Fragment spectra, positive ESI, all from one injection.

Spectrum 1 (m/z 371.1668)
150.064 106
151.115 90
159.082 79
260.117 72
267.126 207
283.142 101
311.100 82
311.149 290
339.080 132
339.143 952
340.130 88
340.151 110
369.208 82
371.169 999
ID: Mass differences fit CH4O to 339.143. RT 3.5 min.

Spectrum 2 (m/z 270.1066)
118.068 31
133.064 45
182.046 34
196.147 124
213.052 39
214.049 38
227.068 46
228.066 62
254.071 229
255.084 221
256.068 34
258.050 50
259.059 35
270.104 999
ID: Best ion formula, uncertain: C15H16N3S+. RT 3.6 min.

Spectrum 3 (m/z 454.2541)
104.104 141
121.071 97
125.007 100
137.042 122
149.074 95
168.030 102 C7H6NO4+
184.073 999 C5H15NO4P+
205.097 102 C9H18O3P+
225.109 159
255.089 98
391.258 100
422.240 132
436.252 107
452.305 115
ID: Best ion formula, uncertain: C20H41NO8P+. (p = 0.56). RT 4.1 min.
Possible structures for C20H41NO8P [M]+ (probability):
- CCCCCC(=O)OCC(COP(=O)(O)OCC[N+](C)(C)C)OC(=O)CCCCC, p=0.40
- none of these, p=0.60

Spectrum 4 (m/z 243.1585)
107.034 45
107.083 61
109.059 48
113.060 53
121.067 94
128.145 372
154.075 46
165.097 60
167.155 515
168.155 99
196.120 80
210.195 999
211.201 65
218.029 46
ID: Low-mass fragments fit 167.155 C10H19N2+. RT 4.4 min.

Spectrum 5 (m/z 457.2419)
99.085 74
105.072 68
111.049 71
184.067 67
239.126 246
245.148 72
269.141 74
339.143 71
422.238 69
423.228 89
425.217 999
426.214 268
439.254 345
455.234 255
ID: Best ion formula, uncertain: C25H38NaO4S+. Another ion of the same compound would help confirm this. Much of the strong signal is not assigned to this ion. RT 4.8 min.

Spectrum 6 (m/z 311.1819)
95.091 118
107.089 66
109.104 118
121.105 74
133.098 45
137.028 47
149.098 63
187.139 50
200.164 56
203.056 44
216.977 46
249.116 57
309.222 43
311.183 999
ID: Best ion formula, uncertain: C17H27O5+. A better scan would help confirm this. RT 5.3 min.

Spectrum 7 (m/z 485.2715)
126.024 147
135.116 55 C10H15+
140.073 32
149.140 41
163.083 28
163.113 29
215.111 30
323.266 34
453.244 999 C26H38NaO3S+ (CH4O lost)
454.241 283
455.250 37
466.295 53
483.238 57
485.272 317 C27H42NaO4S+ (precursor)
ID: Best ion formula, uncertain: C27H42NaO4S+. Another ion of the same compound would help confirm this. (p = 0.86). RT 5.3 min.

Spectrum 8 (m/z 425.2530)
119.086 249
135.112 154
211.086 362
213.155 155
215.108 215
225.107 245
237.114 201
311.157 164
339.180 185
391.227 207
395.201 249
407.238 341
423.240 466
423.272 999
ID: Low-mass fragments fit 135.112 C5H15N2O2+, 119.086 C9H11+. RT 5.6 min.

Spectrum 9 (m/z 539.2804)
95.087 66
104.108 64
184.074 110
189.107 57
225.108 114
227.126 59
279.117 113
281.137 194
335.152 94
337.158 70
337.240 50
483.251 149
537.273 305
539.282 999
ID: Low-mass fragments fit 104.108 C5H14NO+, 95.087 C7H11+. Often a marker: 104.108 (choline); isomers are possible. RT 5.7 min.

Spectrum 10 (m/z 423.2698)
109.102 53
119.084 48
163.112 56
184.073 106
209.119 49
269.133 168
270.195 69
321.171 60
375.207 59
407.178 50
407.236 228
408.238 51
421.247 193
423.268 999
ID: Low-mass fragments fit 109.102 C8H13+. RT 5.8 min.

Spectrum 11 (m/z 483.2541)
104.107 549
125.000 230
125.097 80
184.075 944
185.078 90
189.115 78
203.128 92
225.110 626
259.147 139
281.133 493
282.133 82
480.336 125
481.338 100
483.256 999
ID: Low-mass fragments fit 104.107 C5H14NO+. Often a marker: 104.107 (choline); isomers are possible. Candidate ion formulas, none certain: C20H39N2O11+ (77% of fragment height). RT 5.8 min.

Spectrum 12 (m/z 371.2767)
95.084 161 C7H11+
107.087 278
109.099 234
121.100 302 C9H13+
135.117 389 C10H15+
145.098 197
149.132 127 C11H17+
153.127 999 C10H17O+
169.159 151 C11H21O+
183.138 400 C11H19O2+ (C10H20O3 lost)
233.231 192
251.238 246 C17H31O+ (C4H8O4 lost)
261.222 140 C18H29O+ (C3H10O4 lost)
279.230 276 C18H31O2+ (C3H8O3 lost)
ID: Best ion formula, uncertain: C21H39O5+. (p = 0.73). RT 6.1 min.

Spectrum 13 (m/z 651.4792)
267.118 24
297.134 29
337.232 999 C15H33N2O6+
338.238 180
339.241 66
351.249 32
649.367 61
ID: Best ion formula, uncertain: C33H67N2O10+. Another ion of the same compound would help confirm this. (p = 0.83). RT 6.6 min.

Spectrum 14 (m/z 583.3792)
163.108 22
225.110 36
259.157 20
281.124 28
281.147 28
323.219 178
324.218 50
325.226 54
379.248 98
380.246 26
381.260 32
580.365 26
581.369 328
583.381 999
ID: Best ion formula, uncertain: C28H57NO9P+. What was isolated is the M+1 isotope of that ion. RT 6.8 min.

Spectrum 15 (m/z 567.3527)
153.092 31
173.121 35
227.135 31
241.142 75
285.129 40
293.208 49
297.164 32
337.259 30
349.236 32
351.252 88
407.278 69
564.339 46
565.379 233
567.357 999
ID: Low-mass fragments fit 153.092 C9H13O2+. RT 6.9 min.

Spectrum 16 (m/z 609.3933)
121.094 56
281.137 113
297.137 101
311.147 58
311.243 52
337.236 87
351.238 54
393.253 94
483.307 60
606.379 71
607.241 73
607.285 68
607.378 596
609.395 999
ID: Best ion formula, uncertain: C34H57O9+. A better scan would help confirm this. RT 6.9 min.

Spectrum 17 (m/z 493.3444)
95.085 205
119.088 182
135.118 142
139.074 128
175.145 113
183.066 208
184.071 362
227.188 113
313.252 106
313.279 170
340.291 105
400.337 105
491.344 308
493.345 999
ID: Mass differences fit C6H12O6 to 313.279. Low-mass fragments fit 135.118 C10H15+. RT 7.4 min.

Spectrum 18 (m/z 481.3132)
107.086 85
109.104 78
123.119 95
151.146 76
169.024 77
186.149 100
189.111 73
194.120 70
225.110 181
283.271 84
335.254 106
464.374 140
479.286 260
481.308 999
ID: Mass differences fit C6H10O4 to 335.254. Low-mass fragments fit 107.086 C8H11+. RT 7.4 min.

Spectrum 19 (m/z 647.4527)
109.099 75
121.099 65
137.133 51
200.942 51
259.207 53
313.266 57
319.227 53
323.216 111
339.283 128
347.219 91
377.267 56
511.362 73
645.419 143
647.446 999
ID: Low-mass fragments fit 137.133 C10H17+. RT 7.8 min.

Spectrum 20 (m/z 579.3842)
239.095 110
241.102 45 C19H13+
265.113 55
267.085 63 C13H15O6+
267.119 141 C21H15+
269.134 189 C21H17+
281.118 43 C18H17O3+
297.127 44 C22H17O+
297.161 74 C23H21+
323.137 90
325.156 76
509.342 133 C29H49O7+ (C4H6O lost)
577.366 373
579.383 999 C33H55O8+ (precursor)
ID: Best ion formula, uncertain: C33H55O8+. Another ion of the same compound would help confirm this. (p = 0.76). RT 7.9 min.

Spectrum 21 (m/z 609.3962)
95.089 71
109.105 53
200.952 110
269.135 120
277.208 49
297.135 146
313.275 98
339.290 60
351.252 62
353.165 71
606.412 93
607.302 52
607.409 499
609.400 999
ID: Best ion formula, uncertain: C30H59NO9P+. What was isolated is the M+1 isotope of that ion. RT 8.0 min.

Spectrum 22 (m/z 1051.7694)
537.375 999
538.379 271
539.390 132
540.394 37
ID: Ion formula C58H108NaO14+; adduct and structure open. Another ion of the same compound would help confirm this. Much of the strong signal is not assigned to this ion. RT 8.3 min.

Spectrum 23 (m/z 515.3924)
97.100 172 C7H13+
107.087 169 C8H11+
125.096 385 C8H13O+
135.081 187 C9H11O+
171.103 160 C9H15O3+
189.113 265 C9H17O4+
203.128 508 C10H19O4+
227.127 316 C12H19O4+
228.135 129
239.240 133
259.152 480 C13H23O5+
313.270 999
314.279 167
497.389 210
ID: C29H55O7+; most likely C29H54O7 as [M+H]+. No structure assigned. Class: Glycerolipids. (p = 0.94). RT 8.3 min.
Possible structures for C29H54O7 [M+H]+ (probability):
- CCCCCCCCCCCCCCCC(=O)OCC(CO)OC(=O)CCCCCCCC(=O)OC (in silico), p=0.09
- CCCCCCCCCCCCCCCC(=O)OC(CO)COC(=O)CCCCCCCC(=O)OC (in silico), p=0.07
- none of these, p=0.84

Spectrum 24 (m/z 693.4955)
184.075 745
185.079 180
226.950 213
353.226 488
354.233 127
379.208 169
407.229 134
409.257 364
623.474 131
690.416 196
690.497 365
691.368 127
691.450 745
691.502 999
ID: No annotation. RT 8.3 min.

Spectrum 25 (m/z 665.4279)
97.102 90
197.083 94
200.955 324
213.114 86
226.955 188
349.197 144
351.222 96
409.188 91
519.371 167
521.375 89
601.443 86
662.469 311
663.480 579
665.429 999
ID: Mass differences fit C6H10O4 to 519.371. Low-mass fragments fit 97.102 C7H13+. RT 8.6 min.

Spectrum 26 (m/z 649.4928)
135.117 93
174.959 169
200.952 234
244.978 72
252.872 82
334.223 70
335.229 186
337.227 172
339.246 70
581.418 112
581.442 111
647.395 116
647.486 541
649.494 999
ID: Best ion formula, uncertain: C37H70NaO7+. Another ion of the same compound would help confirm this. RT 8.9 min.

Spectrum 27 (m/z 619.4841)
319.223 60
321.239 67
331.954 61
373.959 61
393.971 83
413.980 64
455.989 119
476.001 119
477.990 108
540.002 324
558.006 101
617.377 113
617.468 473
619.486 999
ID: Best ion formula, uncertain: C36H68NaO6+. The call may need more than this one scan. Much of the strong signal is not assigned to this ion. RT 9.0 min.

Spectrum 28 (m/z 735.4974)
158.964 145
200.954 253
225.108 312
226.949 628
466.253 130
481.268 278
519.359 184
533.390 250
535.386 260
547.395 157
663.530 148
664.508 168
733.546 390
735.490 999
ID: Best ion formula, uncertain: C42H72O8P+. Another ion of the same compound would help confirm this. RT 9.2 min.

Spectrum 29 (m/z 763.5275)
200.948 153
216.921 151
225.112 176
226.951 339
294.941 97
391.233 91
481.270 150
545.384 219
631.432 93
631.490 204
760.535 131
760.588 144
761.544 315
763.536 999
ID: Mass differences fit C5H8O4 to 631.490. RT 9.2 min.

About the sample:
Source given for the study: animalia
MS platform: maXis
Preparation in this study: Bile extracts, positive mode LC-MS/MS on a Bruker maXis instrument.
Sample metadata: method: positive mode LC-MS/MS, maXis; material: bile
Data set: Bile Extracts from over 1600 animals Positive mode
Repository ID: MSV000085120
